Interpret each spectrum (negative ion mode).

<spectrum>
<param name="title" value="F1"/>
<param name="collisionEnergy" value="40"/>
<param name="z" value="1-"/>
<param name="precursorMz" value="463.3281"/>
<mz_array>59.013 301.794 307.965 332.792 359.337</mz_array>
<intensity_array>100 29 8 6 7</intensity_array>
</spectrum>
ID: Ion formula probably C24H47O8-. Elutes at 317 s.

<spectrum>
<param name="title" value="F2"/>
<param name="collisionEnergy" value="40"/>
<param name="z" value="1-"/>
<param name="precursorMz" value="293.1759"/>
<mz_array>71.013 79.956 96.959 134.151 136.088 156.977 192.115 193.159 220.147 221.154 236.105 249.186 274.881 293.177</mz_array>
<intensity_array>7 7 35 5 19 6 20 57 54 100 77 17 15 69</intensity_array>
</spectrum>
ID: Precursor loses CO2 to 249.186. Elutes at 319 s.

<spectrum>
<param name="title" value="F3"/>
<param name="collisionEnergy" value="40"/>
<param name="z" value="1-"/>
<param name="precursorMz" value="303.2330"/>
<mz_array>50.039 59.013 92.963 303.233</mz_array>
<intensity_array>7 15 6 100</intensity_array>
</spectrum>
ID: Likely formula C20H32O2 ([M-H]-, ion C20H31O2-). Elutes at 319 s.

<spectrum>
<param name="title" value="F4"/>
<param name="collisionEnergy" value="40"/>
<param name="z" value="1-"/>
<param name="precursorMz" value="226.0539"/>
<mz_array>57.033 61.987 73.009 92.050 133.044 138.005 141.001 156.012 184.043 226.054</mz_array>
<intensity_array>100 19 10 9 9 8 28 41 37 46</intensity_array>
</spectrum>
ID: Composition C10H12NO3S-; not identified further. A better scan would help confirm this. Elutes at 319 s.

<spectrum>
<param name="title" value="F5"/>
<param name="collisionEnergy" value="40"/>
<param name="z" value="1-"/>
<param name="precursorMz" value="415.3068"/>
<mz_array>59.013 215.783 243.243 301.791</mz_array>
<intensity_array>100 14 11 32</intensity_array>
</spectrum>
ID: Ion formula probably C23H43O6-. Elutes at 319 s.

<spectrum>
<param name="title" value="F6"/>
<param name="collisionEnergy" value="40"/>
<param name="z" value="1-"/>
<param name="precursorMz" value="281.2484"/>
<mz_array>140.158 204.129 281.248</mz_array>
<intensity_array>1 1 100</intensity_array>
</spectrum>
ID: Ion formula probably C18H33O2-. A better scan would help confirm this. Elutes at 320 s.

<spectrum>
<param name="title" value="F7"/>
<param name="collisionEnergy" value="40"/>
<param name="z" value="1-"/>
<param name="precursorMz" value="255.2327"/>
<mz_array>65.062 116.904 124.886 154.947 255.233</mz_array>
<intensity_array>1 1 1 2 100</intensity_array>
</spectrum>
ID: Ion formula probably C16H31O2-. Possibly formed in the source. Elutes at 321 s.

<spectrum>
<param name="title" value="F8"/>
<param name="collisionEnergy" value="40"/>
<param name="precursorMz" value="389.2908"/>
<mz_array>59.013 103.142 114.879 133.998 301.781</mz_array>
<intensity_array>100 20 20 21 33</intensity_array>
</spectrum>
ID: Ion formula probably C21H41O6-. Elutes at 321 s.

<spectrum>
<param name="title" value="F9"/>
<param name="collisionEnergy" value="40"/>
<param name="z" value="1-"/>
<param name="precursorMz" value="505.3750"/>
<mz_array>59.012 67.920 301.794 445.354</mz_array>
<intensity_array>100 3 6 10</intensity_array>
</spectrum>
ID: Ion formula probably C27H53O8-. A better scan would help confirm this. Elutes at 321 s.

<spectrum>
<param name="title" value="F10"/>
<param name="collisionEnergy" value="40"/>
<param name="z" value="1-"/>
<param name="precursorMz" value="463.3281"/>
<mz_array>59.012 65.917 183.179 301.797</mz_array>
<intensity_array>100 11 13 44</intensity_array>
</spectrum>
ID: Ion formula probably C24H47O8-. Elutes at 322 s.

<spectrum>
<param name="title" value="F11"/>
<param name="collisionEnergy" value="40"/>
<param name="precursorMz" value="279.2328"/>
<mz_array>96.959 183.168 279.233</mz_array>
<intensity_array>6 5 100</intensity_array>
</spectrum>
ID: Ion formula probably C18H31O2-. A better scan would help confirm this. Elutes at 322 s.

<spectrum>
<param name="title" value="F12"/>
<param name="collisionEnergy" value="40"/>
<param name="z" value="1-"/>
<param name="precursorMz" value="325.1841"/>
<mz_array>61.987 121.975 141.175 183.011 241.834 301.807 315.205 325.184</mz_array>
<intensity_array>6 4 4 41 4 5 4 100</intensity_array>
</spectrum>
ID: Ion formula probably C18H29O3S-. Class: Benzene and substituted derivatives. Confidence 0.66. Elutes at 322 s.
Peak assignments: m/z 325.184 C18H29O3S- (precursor); m/z 183.011 C8H7O3S-

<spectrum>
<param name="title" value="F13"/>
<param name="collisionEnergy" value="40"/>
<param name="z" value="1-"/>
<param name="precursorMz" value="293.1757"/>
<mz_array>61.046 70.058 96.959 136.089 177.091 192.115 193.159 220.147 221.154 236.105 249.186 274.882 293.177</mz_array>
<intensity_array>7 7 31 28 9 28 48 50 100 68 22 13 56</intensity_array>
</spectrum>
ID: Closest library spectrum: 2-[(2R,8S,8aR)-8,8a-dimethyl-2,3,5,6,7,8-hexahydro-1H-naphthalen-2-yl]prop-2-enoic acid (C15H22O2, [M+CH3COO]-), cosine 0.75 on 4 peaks; too weak to name it. Candidate ion formulas, none certain: C17H25O4- (46% of fragment height). Assuming C17H25O4-: fragment formulas: 249.186 C16H25O2-, 221.154 C14H21O2-. Precursor loses CO2 to 249.186. Elutes at 323 s.

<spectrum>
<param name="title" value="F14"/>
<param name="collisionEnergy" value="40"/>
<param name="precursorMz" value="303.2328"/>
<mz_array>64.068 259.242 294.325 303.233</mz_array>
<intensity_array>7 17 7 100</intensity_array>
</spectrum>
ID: Likely formula C20H32O2 ([M-H]-, ion C20H31O2-). Confidence 0.89. Elutes at 323 s.
Peak assignments: m/z 303.233 C20H31O2- (precursor); m/z 259.242 C19H31-

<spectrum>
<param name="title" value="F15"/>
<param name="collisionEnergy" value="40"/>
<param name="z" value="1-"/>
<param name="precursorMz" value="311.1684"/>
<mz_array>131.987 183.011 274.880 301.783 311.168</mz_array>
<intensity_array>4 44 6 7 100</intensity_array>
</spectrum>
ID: Likely formula C17H28O3S ([M-H]-, ion C17H27O3S-). Confidence 0.71. Elutes at 323 s.
Structure candidates for C17H28O3S [M-H]-, most likely first: C11-LAS, CCCCCCC(CCCC)c1ccc(S(=O)(=O)O)cc1 0.19; 4-undecan-3-ylbenzenesulfonic acid, CCCCCCCCC(CC)c1ccc(S(=O)(=O)O)cc1 0.10; 4-undecylbenzenesulfonic acid, CCCCCCCCCCCc1ccc(S(=O)(=O)O)cc1 0.05; something else 0.66
Peak assignments: m/z 311.168 C17H27O3S- (precursor); m/z 183.011 C8H7O3S-

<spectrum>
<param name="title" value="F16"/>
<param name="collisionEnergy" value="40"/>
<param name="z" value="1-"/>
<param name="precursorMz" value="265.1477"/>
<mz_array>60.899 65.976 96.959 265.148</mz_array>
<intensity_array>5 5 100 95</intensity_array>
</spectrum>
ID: Ion formula probably C12H25O4S-. A better scan would help confirm this. Elutes at 323 s.

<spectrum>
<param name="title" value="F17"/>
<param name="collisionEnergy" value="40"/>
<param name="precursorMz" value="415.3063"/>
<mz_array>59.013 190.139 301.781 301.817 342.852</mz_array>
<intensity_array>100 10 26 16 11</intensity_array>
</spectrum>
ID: Ion formula probably C23H43O6-. A better scan would help confirm this. Elutes at 324 s.

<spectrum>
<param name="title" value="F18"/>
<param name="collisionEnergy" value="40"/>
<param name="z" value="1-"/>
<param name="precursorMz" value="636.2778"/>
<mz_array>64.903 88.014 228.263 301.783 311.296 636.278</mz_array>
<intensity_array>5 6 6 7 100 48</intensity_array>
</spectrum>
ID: Candidate ion formulas, none certain: C28H47NO13P- (51% of fragment height). Elutes at 324 s.

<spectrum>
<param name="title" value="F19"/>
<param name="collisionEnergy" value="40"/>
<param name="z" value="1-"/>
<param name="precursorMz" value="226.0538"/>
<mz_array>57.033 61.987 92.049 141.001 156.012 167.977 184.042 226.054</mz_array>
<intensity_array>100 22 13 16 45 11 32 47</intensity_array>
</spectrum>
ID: Composition C10H12NO3S-; not identified further. A better scan would help confirm this. Elutes at 324 s.

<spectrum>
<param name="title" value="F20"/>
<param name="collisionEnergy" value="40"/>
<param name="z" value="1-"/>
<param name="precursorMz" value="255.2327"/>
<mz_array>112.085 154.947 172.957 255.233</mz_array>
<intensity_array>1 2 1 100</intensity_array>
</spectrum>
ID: Ion formula probably C16H31O2-. A better scan would help confirm this. Elutes at 325 s.

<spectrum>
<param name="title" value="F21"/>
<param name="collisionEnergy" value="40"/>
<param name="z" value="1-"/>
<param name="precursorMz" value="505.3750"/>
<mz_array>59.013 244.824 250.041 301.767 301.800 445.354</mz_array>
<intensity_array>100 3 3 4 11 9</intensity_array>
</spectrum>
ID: Ion formula probably C27H53O8-. A better scan would help confirm this. Elutes at 325 s.

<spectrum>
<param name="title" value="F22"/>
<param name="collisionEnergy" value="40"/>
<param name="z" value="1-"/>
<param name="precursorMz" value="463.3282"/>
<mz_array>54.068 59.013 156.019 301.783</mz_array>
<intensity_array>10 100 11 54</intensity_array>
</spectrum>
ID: Ion formula probably C24H47O8-. A better scan would help confirm this. Elutes at 326 s.

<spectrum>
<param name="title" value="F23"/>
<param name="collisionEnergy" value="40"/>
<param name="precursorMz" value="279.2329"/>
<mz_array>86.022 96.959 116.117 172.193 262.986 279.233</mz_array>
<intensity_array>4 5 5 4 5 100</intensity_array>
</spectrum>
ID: Ion formula probably C18H31O2-. Elutes at 326 s.

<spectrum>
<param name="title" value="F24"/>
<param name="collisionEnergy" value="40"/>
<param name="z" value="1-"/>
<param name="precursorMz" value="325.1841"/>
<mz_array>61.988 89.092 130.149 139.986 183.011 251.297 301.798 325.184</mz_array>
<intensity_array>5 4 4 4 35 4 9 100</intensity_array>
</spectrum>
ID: Ion formula probably C18H29O3S-. A better scan would help confirm this. Elutes at 327 s.

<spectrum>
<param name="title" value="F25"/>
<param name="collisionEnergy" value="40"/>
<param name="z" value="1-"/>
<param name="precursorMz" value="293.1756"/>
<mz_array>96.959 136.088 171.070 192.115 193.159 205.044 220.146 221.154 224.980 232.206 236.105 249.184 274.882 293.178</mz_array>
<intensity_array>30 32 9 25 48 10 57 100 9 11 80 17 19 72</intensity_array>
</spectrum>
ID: Ion formula probably C17H25O4-. The call may need more than this one scan. Confidence 0.83. Elutes at 327 s.
Peak assignments: m/z 293.178 C17H25O4- (precursor); m/z 236.105 C13H16O4-•; m/z 221.154 C14H21O2-; m/z 193.159 C13H21O-; m/z 192.115 C12H16O2-•

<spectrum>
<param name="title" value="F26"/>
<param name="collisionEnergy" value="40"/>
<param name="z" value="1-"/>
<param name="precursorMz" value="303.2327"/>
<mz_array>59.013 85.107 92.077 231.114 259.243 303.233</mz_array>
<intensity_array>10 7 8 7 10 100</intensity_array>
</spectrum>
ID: Likely formula C20H32O2 ([M-H]-, ion C20H31O2-). Elutes at 327 s.

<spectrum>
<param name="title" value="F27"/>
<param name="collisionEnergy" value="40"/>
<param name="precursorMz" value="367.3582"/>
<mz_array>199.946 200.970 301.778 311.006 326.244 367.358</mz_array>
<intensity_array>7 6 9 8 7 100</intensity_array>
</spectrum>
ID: Ion formula probably C24H47O2-. The spectrum may be mixed. Elutes at 328 s.

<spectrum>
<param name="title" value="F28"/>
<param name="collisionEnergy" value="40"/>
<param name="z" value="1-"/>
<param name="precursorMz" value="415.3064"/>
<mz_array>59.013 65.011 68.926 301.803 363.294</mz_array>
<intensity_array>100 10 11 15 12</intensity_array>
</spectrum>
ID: Ion formula probably C23H43O6-. Elutes at 328 s.

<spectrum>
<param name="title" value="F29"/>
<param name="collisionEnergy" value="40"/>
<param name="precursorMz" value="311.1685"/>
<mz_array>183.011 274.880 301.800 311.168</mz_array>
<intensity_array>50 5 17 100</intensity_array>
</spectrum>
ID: Composition C17H27O3S-; not identified further. A better scan would help confirm this. Elutes at 328 s.

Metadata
Mass spectrometer: Thermo Q Exactive HF hybrid Orbitrap
Run type: blank
Study: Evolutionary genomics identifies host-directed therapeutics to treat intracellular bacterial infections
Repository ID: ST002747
